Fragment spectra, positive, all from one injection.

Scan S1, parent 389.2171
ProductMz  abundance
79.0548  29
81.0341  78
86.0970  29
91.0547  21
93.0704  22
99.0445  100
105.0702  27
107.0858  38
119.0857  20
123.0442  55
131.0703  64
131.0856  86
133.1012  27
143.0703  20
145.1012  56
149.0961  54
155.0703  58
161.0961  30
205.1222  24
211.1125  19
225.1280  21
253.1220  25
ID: Small ions: 161.0961 C11H13O+, 155.0703 C8H11O3+, 149.0961 C10H13O+, 143.0703 C7H11O3+, 131.0856 C10H11+, 131.0703 C6H11O3+, 123.0442 C7H7O2+, 119.0857 C9H11+, 107.0858 C8H11+, 105.0702 C8H9+, 99.0445 C5H7O2+, 93.0704 C7H9+, 91.0547 C7H7+, 86.0970 C5H12N+, 81.0341 C5H5O+. Possible markers: 91.0547 (benzyl or tropylium), 86.0970 (leucine or isoleucine immonium). Retention time: 323 s.

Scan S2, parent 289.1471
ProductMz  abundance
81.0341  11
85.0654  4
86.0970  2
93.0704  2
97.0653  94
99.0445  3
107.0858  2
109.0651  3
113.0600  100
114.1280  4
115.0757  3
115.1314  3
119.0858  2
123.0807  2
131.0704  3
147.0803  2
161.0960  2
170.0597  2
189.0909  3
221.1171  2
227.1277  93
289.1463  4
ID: Small ions: 113.0600 C6H9O2+, 97.0653 C6H9O+, 81.0341 C5H5O+. Candidate ion formulas, none certain: C14H25O4S+ (score 0.42, explains 88%). Retention time: 322 s.

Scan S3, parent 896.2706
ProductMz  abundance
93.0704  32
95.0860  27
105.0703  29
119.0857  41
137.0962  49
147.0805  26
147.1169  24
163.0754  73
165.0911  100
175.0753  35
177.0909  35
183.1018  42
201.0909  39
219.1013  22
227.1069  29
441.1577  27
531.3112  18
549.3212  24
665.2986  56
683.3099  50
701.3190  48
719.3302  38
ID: Small ions: 147.1169 C11H15+, 137.0962 C9H13O+, 119.0857 C9H11+, 105.0703 C8H9+, 95.0860 C7H11+, 93.0704 C7H9+. Retention time: 337 s.

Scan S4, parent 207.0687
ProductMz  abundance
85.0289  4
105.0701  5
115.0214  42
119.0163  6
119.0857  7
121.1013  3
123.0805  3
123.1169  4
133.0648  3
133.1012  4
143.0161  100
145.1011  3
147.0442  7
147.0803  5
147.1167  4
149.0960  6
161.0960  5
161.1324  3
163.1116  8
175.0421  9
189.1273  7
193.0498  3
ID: Small ions: 119.0857 C9H11+. Candidate ion formulas, none certain: C8H15O4S+ (score 0.44, explains 49%). Retention time: 355 s.

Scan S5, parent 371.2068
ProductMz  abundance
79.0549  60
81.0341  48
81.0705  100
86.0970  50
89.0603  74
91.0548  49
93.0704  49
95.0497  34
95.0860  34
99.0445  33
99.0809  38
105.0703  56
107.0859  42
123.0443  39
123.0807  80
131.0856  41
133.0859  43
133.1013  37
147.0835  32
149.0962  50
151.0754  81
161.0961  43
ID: Small ions: 149.0962 C10H13O+, 131.0856 C10H11+, 123.0443 C7H7O2+, 107.0859 C8H11+, 105.0703 C8H9+, 99.0809 C6H11O+, 99.0445 C5H7O2+, 95.0860 C7H11+, 95.0497 C6H7O+, 93.0704 C7H9+, 91.0548 C7H7+, 89.0603 C4H9O2+, 86.0970 C5H12N+. Possible markers: 91.0548 (benzyl or tropylium), 89.0603 (polyethylene glycol unit), 86.0970 (leucine or isoleucine immonium). Retention time: 318 s.

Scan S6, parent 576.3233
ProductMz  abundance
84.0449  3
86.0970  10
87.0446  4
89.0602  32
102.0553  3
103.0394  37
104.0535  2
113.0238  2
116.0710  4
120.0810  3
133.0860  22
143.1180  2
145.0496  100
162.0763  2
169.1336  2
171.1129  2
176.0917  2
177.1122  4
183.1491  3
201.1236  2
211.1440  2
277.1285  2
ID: Small ions: 145.0496 C6H9O4+, 103.0394 C4H7O3+, 89.0602 C4H9O2+, 86.0970 C5H12N+. Possible markers: 89.0602 (polyethylene glycol unit). Retention time: 317 s.

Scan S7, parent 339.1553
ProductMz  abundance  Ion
81.0341  19  C5H5O+
81.0704  4  C6H9+
84.0814  6  C5H10N+
86.0970  9  C5H12N+
99.0445  9  C5H7O2+
107.0859  3
109.0652  5  C7H9O+
119.0859  3
120.0810  6  C8H10N+
123.0806  4
135.0805  3
141.0910  4  C8H13O2+
173.0962  4
187.0880  4
189.1031  8  C11H13N2O+
205.0973  100  C11H13N2O2+
215.1061  3
247.1066  4
261.1099  3
303.1316  5
321.1438  73
339.1506  48
ID: Best ion formula, uncertain: C16H23N2O6+. Retention time: 313 s.

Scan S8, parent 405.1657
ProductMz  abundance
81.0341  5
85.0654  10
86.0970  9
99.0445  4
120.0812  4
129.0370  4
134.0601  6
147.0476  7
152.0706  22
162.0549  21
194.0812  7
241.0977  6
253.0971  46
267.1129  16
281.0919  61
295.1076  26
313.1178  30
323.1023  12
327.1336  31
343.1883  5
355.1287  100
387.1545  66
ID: Small ions: 152.0706 C8H10NO2+, 86.0970 C5H12N+, 85.0654 C5H9O+. Retention time: 342 s.

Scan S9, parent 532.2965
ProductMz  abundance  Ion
84.0450  1
86.0970  6
87.0446  2
89.0603  29  C4H9O2+
102.0553  1
103.0394  35  C4H7O3+
104.1075  1
113.0237  3
116.0709  2
120.0809  1
133.0860  20
145.0496  100  C6H9O4+
146.1175  1
159.1129  1
176.0919  2
177.1120  4  C8H17O4+
189.0758  1
215.1393  1
277.1283  2
371.2280  1
515.2695  2
ID: Best ion formula, uncertain: C22H46NO13+. This spectrum alone may not be enough to confirm it. Retention time: 305 s.
Ranked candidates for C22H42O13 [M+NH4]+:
O=C(O)CCC(=O)OCCOCCOCCOCCOCCOCCOCCOCCOCCO (in silico) (0.08)
O=C(O)CCOCCOCCOCCOCCOCCOCCOCCOCCOCCC(=O)O (0.06)
not listed (0.86)

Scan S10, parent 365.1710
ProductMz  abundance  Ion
86.0969  5  C5H12N+
125.0599  4  C7H9O2+
133.1012  4
147.0571  9
149.0598  4  C9H9O2+
163.1117  7  C11H15O+
181.1222  14  C11H17O2+
189.1034  5  C11H13N2O+
231.1135  24  C13H15N2O2+
249.1245  4  C13H17N2O3+
259.1068  5
263.1401  4  C14H19N2O3+
273.1205  6  C12H19NO6+•
291.1339  28  C15H19N2O4+ loss of C3H6O2
305.1483  6
311.1637  4
323.1600  15  C16H23N2O5+ loss of C2H2O
329.1745  7
333.1443  12  C17H21N2O5+ loss of CH4O
347.1525  4
347.1861  5
365.1693  100  precursor
ID: Ion C18H25N2O6+, likely [M+H]+ of C18H24N2O6; structure open. This scan alone may not settle the call. Retention time: 362 s.

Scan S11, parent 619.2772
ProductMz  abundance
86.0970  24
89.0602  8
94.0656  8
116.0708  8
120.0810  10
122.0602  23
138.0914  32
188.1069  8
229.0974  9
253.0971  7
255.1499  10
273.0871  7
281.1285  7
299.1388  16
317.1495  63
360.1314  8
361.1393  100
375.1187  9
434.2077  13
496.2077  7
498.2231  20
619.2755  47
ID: Small ions: 138.0914 C8H12NO+, 122.0602 C7H8NO+, 120.0810 C8H10N+, 116.0708 C5H10NO2+, 94.0656 C6H8N+, 89.0602 C4H9O2+, 86.0970 C5H12N+. Possible markers: 86.0970 (leucine or isoleucine immonium). Retention time: 310 s.

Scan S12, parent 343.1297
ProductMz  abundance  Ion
81.0704  2
95.0860  3
97.0653  2
109.1015  7  C8H13+
119.0856  2
121.1013  2
123.0806  3
139.1118  4
141.0369  3
145.1012  2
147.0803  2
147.1168  2
148.0038  100
151.0753  3
171.1165  2
189.1274  6
205.0253  24  C4H10N2NaO4S+
243.0685  13  C11H15O4S+
325.1170  3
325.1469  3
325.2563  3
343.1277  17  precursor
ID: Best ion formula, uncertain: C13H24N2NaO5S+. Retention time: 362 s.
Ranked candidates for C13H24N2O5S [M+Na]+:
CCCCCCC=CC(=O)NCC(=O)NCCS(=O)(=O)O (in silico) (0.11)
not listed (0.89)

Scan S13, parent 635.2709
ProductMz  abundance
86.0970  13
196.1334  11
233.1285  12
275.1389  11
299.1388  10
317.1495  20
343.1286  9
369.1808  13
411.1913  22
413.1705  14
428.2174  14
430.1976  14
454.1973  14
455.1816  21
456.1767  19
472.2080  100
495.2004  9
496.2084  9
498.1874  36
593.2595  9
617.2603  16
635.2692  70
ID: Mass differences fit H2O to 617.2603. Small ions: 86.0970 C5H12N+. Candidate ion formulas, none certain: C33H39N4O9+ (score 0.30, explains 96%). Retention time: 348 s.

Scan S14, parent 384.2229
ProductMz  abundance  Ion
84.0815  2
86.0970  5
87.0446  2
101.0602  57  C5H9O2+
117.0549  100  C5H9O3+
120.0811  6
148.0040  9
161.0811  12  C7H13O4+
180.1015  2
205.0256  2
249.1335  3
289.1060  2
289.1421  2
303.1580  3
321.1318  3
331.1524  3
343.1297  5
349.1261  4
349.1635  5
361.1276  4
367.1358  3
367.1741  3
ID: Ion C16H34NO9+, likely [M+NH4]+ of C16H30O9; structure open. Retention time: 344 s.
Ranked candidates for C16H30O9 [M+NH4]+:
CCOC(=O)CCOCCOCCOCCOCCOCC(=O)OC (0.10)
COC(=O)COCCOCCOCCOCCOCCOCC(C)=O (in silico) (0.05)
not listed (0.85)

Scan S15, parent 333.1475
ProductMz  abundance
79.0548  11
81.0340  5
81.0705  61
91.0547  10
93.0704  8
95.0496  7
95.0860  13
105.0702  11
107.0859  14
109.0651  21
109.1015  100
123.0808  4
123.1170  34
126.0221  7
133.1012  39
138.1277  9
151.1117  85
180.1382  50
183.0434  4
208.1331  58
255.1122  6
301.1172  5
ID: Small ions: 151.1117 C10H15O+, 138.1277 C9H16N+, 123.1170 C9H15+, 109.1015 C8H13+, 109.0651 C7H9O+, 107.0859 C8H11+, 105.0702 C8H9+, 95.0860 C7H11+, 95.0496 C6H7O+, 93.0704 C7H9+, 91.0547 C7H7+, 81.0705 C6H9+, 79.0548 C6H7+. Retention time: 357 s.

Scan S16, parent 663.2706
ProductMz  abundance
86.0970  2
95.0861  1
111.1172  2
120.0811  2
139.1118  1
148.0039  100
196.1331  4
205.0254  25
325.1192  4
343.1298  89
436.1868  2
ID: Ion C26H48N4NaO10S2+, likely [2M+Na]+ of C13H24N2O5S; structure open. This ion alone may not settle the call. Retention time: 346 s.

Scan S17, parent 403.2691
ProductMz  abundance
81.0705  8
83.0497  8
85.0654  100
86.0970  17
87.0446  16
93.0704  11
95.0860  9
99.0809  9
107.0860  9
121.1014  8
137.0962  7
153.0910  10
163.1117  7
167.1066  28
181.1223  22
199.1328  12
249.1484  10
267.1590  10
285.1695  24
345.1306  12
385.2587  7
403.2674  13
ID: Small ions: 163.1117 C11H15O+, 137.0962 C9H13O+, 107.0860 C8H11+, 99.0809 C6H11O+, 95.0860 C7H11+, 93.0704 C7H9+, 87.0446 C4H7O2+, 86.0970 C5H12N+, 85.0654 C5H9O+, 83.0497 C5H7O+. Possible markers: 86.0970 (leucine or isoleucine immonium). Retention time: 345 s.

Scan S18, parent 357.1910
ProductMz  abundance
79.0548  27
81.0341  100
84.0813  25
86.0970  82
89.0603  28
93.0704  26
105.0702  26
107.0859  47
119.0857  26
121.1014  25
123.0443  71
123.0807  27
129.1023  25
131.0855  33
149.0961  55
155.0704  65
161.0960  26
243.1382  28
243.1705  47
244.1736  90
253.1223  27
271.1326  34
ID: Small ions: 161.0960 C11H13O+, 155.0704 C8H11O3+, 149.0961 C10H13O+, 131.0855 C10H11+, 129.1023 C6H13N2O+, 123.0443 C7H7O2+, 119.0857 C9H11+, 107.0859 C8H11+, 105.0702 C8H9+, 93.0704 C7H9+, 89.0603 C4H9O2+, 86.0970 C5H12N+, 84.0813 C5H10N+. Possible markers: 89.0603 (polyethylene glycol unit), 86.0970 (leucine or isoleucine immonium), 84.0813 (lysine or pipecolate immonium). Retention time: 320 s.

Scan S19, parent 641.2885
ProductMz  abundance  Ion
79.0548  1
81.0704  2
93.0703  3
95.0859  8  C7H11+
111.1171  29  C8H15+
121.1013  7
126.0220  2
139.1117  20  C9H15O+
168.1382  12  C10H18NO+
183.0432  1
196.1331  100  C11H18NO2+
321.1475  18
ID: Best ion formula, uncertain: C26H49N4O10S2+. Retention time: 345 s.
Ranked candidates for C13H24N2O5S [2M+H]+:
CCCCCCC=CC(=O)NCC(=O)NCCS(=O)(=O)O (in silico) (0.12)
not listed (0.88)

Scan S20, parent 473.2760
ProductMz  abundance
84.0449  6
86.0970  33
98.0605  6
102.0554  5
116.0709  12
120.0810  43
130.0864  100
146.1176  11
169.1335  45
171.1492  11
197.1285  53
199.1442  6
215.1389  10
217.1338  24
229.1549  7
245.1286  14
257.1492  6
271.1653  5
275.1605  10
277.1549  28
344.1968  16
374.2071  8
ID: Small ions: 171.1492 C9H19N2O+, 169.1335 C9H17N2O+, 146.1176 C7H16NO2+, 130.0864 C6H12NO2+, 120.0810 C8H10N+, 116.0709 C5H10NO2+, 102.0554 C4H8NO2+, 98.0605 C5H8NO+, 86.0970 C5H12N+, 84.0449 C4H6NO+. Possible markers: 120.0810 (phenylalanine immonium), 86.0970 (leucine or isoleucine immonium). Candidate ion formulas, none certain: C25H37N4O5+ (score 0.09, explains 97%). Retention time: 332 s.

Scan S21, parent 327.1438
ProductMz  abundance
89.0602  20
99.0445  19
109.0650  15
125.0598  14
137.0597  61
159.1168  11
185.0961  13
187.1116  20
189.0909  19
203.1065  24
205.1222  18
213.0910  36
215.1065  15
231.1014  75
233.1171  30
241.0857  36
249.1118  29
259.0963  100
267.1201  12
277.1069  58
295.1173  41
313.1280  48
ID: Mass differences fit CH4O to 295.1173. Small ions: 159.1168 C12H15+, 125.0598 C7H9O2+, 109.0650 C7H9O+, 99.0445 C5H7O2+, 89.0602 C4H9O2+. Possible markers: 89.0602 (polyethylene glycol unit). Retention time: 343 s.

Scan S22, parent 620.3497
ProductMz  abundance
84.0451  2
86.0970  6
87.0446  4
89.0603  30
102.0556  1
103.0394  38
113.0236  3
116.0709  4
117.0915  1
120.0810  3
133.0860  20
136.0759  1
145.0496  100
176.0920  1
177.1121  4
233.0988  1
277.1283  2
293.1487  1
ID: Small ions: 145.0496 C6H9O4+, 103.0394 C4H7O3+, 89.0603 C4H9O2+, 86.0970 C5H12N+. Possible markers: 89.0603 (polyethylene glycol unit). Retention time: 325 s.

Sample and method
Source given for the study: environmental samples
Mass spectrometer: Q Exactive
Sample metadata: extract: PPL solid-phase extraction; method: positive mode; material: seawater dissolved organic matter
Study: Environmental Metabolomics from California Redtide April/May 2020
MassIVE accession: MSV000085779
